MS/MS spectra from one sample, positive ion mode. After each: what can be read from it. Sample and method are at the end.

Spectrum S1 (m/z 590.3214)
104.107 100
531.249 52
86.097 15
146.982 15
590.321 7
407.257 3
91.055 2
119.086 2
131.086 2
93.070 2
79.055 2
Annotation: Tentatively the lipid LPC 22:6 (C30H50NO7P, [M+Na]+). (p = 0.69). Observed at 10.0 min.
Assigned peaks: 86.097 = C5H12N+; 104.107 = C5H14NO+; 146.982 = C2H5NaO4P+; 531.249 = C27H41NaO7P+ (loss of C3H9N); 590.321 = precursor

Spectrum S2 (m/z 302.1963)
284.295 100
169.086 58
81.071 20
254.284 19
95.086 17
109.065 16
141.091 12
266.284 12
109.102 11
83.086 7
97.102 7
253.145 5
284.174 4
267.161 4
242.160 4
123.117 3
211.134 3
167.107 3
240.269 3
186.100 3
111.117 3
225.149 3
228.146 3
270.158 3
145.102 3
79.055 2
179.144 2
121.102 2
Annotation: C15H28NO5+; most likely C15H24O5 as [M+NH4]+. No structure assigned. (p = 0.93). Observed at 10.0 min.
Assigned peaks: 81.071 = C6H9+; 83.086 = C6H11+; 95.086 = C7H11+; 97.102 = C7H13+; 109.065 = C7H9O+; 109.102 = C8H13+; 141.091 = C8H13O2+; 169.086 = C9H13O3+; 253.145 = C14H21O4+ (loss of CH7NO)

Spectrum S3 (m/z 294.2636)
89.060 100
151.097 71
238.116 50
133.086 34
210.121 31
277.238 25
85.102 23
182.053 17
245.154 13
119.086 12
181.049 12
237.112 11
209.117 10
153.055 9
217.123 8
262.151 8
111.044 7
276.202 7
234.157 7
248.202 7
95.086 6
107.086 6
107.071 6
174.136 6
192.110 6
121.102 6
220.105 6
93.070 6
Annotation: Tentatively 2-[2-(2-nonoxyethoxy)ethoxy]ethanol, CCCCCCCCCOCCOCCOCCO (C15H32O4, [M+NH4]+). Likely class: Organooxygen compounds. (p = 0.55). Observed at 10.0 min.
Ranked candidates for C15H32O4 [M+NH4]+: 2-[2-(2-nonoxyethoxy)ethoxy]ethanol, CCCCCCCCCOCCOCCOCCO 0.55; 2-[2-[2-(7-methyloctoxy)ethoxy]ethoxy]ethanol, CC(C)CCCCCCOCCOCCOCCO 0.03; not listed 0.42
Assigned peaks: 85.102 = C6H13+; 93.070 = C7H9+; 95.086 = C7H11+; 107.071 = C4H11O3+; 107.086 = C8H11+; 119.086 = C9H11+; 121.102 = C9H13+; 151.097 = C6H15O4+; 277.238 = C15H33O4+ (loss of NH3)

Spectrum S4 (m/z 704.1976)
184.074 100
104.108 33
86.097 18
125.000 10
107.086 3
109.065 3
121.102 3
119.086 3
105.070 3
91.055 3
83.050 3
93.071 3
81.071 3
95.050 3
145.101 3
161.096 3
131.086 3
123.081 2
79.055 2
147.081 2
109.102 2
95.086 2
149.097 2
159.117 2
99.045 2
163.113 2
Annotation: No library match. Formula: undetermined. By mass alone: 104.108 C5H14NO+, 86.097 C5H12N+. Possible markers: 104.108 (choline). Observed at 10.0 min.

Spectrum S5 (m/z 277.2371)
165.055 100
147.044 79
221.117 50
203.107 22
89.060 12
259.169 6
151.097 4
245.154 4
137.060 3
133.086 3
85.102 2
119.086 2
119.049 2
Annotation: The ion is C15H33O4+. Much of the strong signal is not assigned to this ion. Observed at 10.0 min.

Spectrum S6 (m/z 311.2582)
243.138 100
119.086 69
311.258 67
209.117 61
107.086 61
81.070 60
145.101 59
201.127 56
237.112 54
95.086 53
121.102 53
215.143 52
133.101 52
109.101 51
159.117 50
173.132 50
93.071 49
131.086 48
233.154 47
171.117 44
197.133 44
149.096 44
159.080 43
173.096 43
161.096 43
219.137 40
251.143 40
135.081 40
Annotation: Tentative composition C19H35O3+. Possibly formed in the source. (p = 0.89). Observed at 10.0 min.
Assigned peaks: 81.070 = C6H9+; 93.071 = C7H9+; 95.086 = C7H11+; 107.086 = C8H11+; 109.101 = C8H13+; 119.086 = C9H11+; 121.102 = C9H13+; 131.086 = C10H11+; 135.081 = C9H11O+; 149.096 = C10H13O+; 159.117 = C12H15+; 161.096 = C11H13O+; 171.117 = C13H15+; 311.258 = precursor

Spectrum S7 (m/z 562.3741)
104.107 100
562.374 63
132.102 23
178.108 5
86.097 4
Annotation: Tentative composition C32H52NO7+. Likely class: Glycerolipids. (p = 0.85). Observed at 10.0 min.
Assigned peaks: 86.097 = C5H12N+; 104.107 = C5H14NO+; 132.102 = C6H14NO2+; 178.108 = C7H16NO4+; 562.374 = precursor

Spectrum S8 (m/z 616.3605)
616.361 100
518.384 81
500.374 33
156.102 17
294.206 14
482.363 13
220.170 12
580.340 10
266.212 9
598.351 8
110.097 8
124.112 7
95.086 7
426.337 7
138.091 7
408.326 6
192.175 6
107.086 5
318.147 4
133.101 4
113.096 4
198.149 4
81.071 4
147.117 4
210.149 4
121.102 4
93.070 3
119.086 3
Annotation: C31H55NO9P+; most likely C31H54NO9P as [M+H]+. No structure assigned. Another ion of the same compound would help confirm this. (p = 0.71). Observed at 10.0 min.
Assigned peaks: 81.071 = C6H9+; 93.070 = C7H9+; 95.086 = C7H11+; 107.086 = C8H11+; 110.097 = C7H12N+; 113.096 = C7H13O+; 119.086 = C9H11+; 121.102 = C9H13+; 124.112 = C8H14N+; 138.091 = C8H12NO+; 147.117 = C11H15+; 156.102 = C8H14NO2+; 192.175 = C13H22N+; 198.149 = C11H20NO2+; 210.149 = C12H20NO2+; 220.170 = C14H22NO+; 266.212 = C16H28NO2+; 294.206 = C17H28NO3+; 318.147 = C14H25NO5P+; 426.337 = C28H44NO2+; 518.384 = C31H52NO5+ (loss of H3PO4); 580.340 = C31H51NO7P+ (loss of 2 H2O); 598.351 = C31H53NO8P+ (loss of H2O); 616.361 = precursor

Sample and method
Source given for the study: environmental samples
Mass spectrometer: Q Exactive
Preparation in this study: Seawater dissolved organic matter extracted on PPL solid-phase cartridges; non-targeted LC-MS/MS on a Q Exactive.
Extract: PPL solid-phase extraction
Material: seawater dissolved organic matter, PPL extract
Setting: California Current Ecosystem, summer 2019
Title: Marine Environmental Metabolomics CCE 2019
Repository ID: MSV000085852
